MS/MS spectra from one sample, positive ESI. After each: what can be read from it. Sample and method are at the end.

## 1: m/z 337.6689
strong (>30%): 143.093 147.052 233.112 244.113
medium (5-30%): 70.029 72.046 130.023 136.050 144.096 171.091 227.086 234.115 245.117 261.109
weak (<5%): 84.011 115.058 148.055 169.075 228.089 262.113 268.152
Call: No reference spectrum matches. No formula scored well. By mass alone: 136.050 C6H6N3O+. Retention 2.5 min.

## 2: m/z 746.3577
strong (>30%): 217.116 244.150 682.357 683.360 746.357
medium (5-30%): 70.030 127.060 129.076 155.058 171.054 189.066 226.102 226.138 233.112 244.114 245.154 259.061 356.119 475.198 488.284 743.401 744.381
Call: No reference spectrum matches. No formula scored well. Retention 2.7 min.

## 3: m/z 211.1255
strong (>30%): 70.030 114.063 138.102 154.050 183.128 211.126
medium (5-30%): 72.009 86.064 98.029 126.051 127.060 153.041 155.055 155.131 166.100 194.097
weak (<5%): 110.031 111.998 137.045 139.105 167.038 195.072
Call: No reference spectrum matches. No formula scored well. Retention 2.7 min.

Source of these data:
Organism listed for the study: Skin microbe isolates
Acquired on: impact HD
Sample: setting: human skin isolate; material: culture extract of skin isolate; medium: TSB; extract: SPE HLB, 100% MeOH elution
Study: Human Skin Microbiome Isolates
Repository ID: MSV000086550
